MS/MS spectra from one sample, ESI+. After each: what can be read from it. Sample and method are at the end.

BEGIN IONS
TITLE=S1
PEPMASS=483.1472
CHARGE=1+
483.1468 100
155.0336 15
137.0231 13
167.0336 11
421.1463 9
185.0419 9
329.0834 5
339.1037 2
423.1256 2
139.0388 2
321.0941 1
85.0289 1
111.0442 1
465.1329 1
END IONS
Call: Tentative composition C20H28NaO12+. A better scan would help confirm this. (p = 0.78). RT = 3.6 min.
Peak assignments: 483.1468 C20H28NaO12+ (precursor) | 423.1256 C18H24NaO10+ | 421.1463 C19H26NaO9+ | 339.1037 C14H20NaO8+ | 329.0834 C12H18NaO9+ | 321.0941 C14H18NaO7+ | 185.0419 C6H10NaO5+ | 167.0336 C8H7O4+ | 155.0336 C7H7O4+ | 139.0388 C7H7O3+ | 137.0231 C7H5O3+ | 111.0442 C6H7O2+ | 85.0289 C4H5O2+
Candidates for C20H28O12 [M+Na]+, with the chance of each: Methyl salicylate O-[rhamnosyl-(1->6)-glucoside], COC(=O)c1ccccc1OC1OC(COC2OC(C)C(O)C(O)C2O)C(O)C(O)C1O, p=0.06 | COc1ccccc1C(=O)OC1OC(COC2OC(C)C(O)C(O)C2O)C(O)C(O)C1O, p=0.04 | not listed, p=0.90

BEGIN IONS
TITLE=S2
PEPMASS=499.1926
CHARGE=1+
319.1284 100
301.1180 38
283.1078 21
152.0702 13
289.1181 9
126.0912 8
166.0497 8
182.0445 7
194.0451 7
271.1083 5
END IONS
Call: Ion C22H31N2O11+, likely [M+H]+ of C22H30N2O11; structure open. (p = 0.86). RT = 3.4 min.
Peak assignments: 319.1284 C16H19N2O5+ | 301.1180 C16H17N2O4+ | 289.1181 C15H17N2O4+ | 271.1083 C15H15N2O3+ | 194.0451 C9H8NO4+ | 182.0445 C8H8NO4+ | 166.0497 C8H8NO3+ | 152.0702 C8H10NO2+ | 126.0912 C7H12NO+

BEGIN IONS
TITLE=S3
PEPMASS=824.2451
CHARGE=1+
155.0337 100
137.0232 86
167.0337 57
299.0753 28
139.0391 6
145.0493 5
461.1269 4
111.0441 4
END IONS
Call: Ion C33H46NO23+, likely [M+NH4]+ of C33H42O23; structure open. (p = 0.84). RT = 3.4 min.
Peak assignments: 461.1269 C19H25O13+ | 299.0753 C13H15O8+ | 167.0337 C8H7O4+ | 155.0337 C7H7O4+ | 139.0391 C7H7O3+ | 137.0232 C7H5O3+ | 111.0441 C6H7O2+

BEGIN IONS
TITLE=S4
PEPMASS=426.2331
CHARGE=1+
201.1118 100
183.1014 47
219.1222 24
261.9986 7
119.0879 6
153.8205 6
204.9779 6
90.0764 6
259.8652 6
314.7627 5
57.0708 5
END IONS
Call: Formula candidates: C18H36NO10+ (score 0.60, explains 53%). If right, neutral C18H32O10, [M+NH4]+. Assuming C18H36NO10+: fragments: 219.1222 C10H19O5+, 201.1118 C10H17O4+, 183.1014 C10H15O3+. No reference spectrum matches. RT = 3.7 min

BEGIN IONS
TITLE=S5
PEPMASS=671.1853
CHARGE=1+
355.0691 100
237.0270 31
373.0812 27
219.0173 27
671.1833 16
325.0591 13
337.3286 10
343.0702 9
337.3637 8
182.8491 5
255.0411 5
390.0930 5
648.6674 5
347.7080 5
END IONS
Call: Reads as siloxane background ion. (p = 0.95). RT = 2.7 min

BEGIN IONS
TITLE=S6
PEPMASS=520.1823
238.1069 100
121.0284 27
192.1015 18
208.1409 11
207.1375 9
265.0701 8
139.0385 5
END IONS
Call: Tentative composition C25H30NO11+. A better scan would help confirm this. (p = 0.73). RT = 3.8 min.
Peak assignments: 265.0701 C13H13O6+ | 238.1069 C12H16NO4+ | 207.1375 C13H19O2+ | 192.1015 C11H14NO2+ | 139.0385 C7H7O3+ | 121.0284 C7H5O2+

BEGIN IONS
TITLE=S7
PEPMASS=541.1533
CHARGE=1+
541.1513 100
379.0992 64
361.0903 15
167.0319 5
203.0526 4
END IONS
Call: [M+Na]+ of C22H30O14; probably Sibiricose A5, COc1cc(C=CC(=O)OC2C(O)C(CO)OC2(CO)OC2OC(CO)C(O)C(O)C2O)ccc1O or a near isomer. Class: Cinnamic acids and derivatives. (p = 0.88). RT = 3.6 min.
Peak assignments: 541.1513 C22H30NaO14+ (precursor) | 379.0992 C16H20NaO9+ | 361.0903 C16H18NaO8+ | 203.0526 C6H12NaO6+ | 167.0319 C6H8NaO4+
Candidates for C22H30O14 [M+Na]+, with the chance of each: Sibiricose A5, COc1cc(C=CC(=O)OC2C(O)C(CO)OC2(CO)OC2OC(CO)C(O)C(O)C2O)ccc1O, p=0.08 | COc1cc(C=CC(=O)OCC2OC(CO)(OC3OC(CO)C(O)C(O)C3O)C(O)C2O)ccc1O, p=0.04 | not listed, p=0.88

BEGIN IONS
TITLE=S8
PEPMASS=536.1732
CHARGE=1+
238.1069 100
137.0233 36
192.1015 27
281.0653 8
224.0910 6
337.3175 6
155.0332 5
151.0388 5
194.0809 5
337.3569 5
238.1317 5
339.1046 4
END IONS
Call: Ion C25H30NO12+, likely [M+H]+ of C25H29NO12; structure open. A better scan would help confirm this. (p = 0.83). RT = 3.6 min.
Peak assignments: 281.0653 C13H13O7+ | 238.1069 C12H16NO4+ | 224.0910 C11H14NO4+ | 194.0809 C10H12NO3+ | 192.1015 C11H14NO2+ | 155.0332 C7H7O4+ | 151.0388 C8H7O3+ | 137.0233 C7H5O3+

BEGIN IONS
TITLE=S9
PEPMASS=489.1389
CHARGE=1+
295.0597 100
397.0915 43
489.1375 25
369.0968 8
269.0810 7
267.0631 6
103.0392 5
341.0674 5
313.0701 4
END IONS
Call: Ion C24H25O11+, likely [M+H]+ of C24H24O11; structure open. (p = 0.84). RT = 3.6 min.
Peak assignments: 489.1375 C24H25O11+ (precursor) | 397.0915 C21H17O8+ | 369.0968 C20H17O7+ | 313.0701 C17H13O6+ | 295.0597 C17H11O5+ | 269.0810 C16H13O4+ | 103.0392 C4H7O3+

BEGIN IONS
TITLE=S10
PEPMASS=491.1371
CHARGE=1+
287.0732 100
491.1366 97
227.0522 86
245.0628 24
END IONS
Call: [M+Na]+ of C18H28O14; a weak lead is CC(=O)OCC1OC(CO)(OC2OC(CO)C(O)C(OC(C)=O)C2O)C(O)C1OC(C)=O or something close to it. (p = 0.51). RT = 3.3 min.
Peak assignments: 491.1366 C18H28NaO14+ (precursor) | 287.0732 C10H16NaO8+ | 245.0628 C8H14NaO7+ | 227.0522 C8H12NaO6+
Candidates for C18H28O14 [M+Na]+, with the chance of each: CC(=O)OCC1OC(OC2(CO)OC(COC(C)=O)C(OC(C)=O)C2O)C(O)C(O)C1O, p=0.06 | CC(=O)OCC1OC(OC2(COC(C)=O)OC(CO)C(O)C2O)C(O)C(OC(C)=O)C1O, p=0.04 | CC(=O)OCC1OC(CO)(OC2OC(CO)C(O)C(OC(C)=O)C2O)C(O)C1OC(C)=O, p=0.03 | not listed, p=0.87

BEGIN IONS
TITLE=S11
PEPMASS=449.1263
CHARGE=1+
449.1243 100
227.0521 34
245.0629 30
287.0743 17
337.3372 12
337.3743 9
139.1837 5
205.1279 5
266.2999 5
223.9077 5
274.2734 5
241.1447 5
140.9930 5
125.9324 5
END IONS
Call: Tentative composition C16H26NaO13+. (p = 0.88). RT = 2.6 min.
Peak assignments: 449.1243 C16H26NaO13+ (precursor) | 287.0743 C10H16NaO8+ | 245.0629 C8H14NaO7+ | 227.0521 C8H12NaO6+
Candidates for C16H26O13 [M+Na]+, with the chance of each: CC(=O)OCC1OC(OC2(CO)OC(CO)C(OC(C)=O)C2O)C(O)C(O)C1O, p=0.18 | CC(=O)OCC1OC(OC2(CO)OC(CO)C(O)C2OC(C)=O)C(O)C(O)C1O, p=0.13 | CC(=O)OCC1OC(CO)(OC2OC(CO)C(O)C(OC(C)=O)C2O)C(O)C1O, p=0.11 | CC(=O)OC1C(CO)OC(OC2(CO)OC(CO)C(OC(C)=O)C2O)C(O)C1O, p=0.10 | CC(=O)OC1C(OC2(CO)OC(CO)C(O)C2OC(C)=O)OC(CO)C(O)C1O, p=0.03 | not listed, p=0.45

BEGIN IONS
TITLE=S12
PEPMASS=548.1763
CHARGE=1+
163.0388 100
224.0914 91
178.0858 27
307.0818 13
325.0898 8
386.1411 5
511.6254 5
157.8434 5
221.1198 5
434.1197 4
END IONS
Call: Tentative composition C26H30NO12+. (p = 0.55). RT = 3.6 min.
Peak assignments: 307.0818 C15H15O7+ | 224.0914 C11H14NO4+ | 178.0858 C10H12NO2+ | 163.0388 C9H7O3+

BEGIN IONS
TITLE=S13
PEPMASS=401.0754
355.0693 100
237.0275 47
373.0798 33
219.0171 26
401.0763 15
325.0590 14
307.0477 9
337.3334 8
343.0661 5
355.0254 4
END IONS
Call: Reads as metal adduct ion. (p = 0.72). RT = 2.7 min

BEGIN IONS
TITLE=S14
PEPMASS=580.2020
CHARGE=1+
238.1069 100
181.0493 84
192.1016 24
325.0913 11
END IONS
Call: Tentative composition C27H34NO13+. (p = 0.71). RT = 3.9 min.
Peak assignments: 325.0913 C15H17O8+ | 238.1069 C12H16NO4+ | 192.1016 C11H14NO2+ | 181.0493 C9H9O4+

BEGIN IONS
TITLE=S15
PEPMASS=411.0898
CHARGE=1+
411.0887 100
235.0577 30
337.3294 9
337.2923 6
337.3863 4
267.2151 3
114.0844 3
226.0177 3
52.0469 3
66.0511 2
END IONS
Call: Ion C16H20NaO11+, likely [M+Na]+ of C16H20O11; structure open. A better scan would help confirm this. (p = 0.84). RT = 3.2 min.
Peak assignments: 411.0887 C16H20NaO11+ (precursor) | 235.0577 C10H12NaO5+
Candidates for C16H20O11 [M+Na]+, with the chance of each: O=C(O)CCC(=O)c1c(O)cc(O)c(C2OC(CO)C(O)C(O)C2O)c1O (in silico), p=0.14 | not listed, p=0.86

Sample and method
Organism: Aechmea nudicaulis
Mass spectrometer: Orbitrap Fusion
This injection: setting: botanical garden, adult live plants; material: stem
Dataset: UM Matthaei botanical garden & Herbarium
Tags: Plant peptides
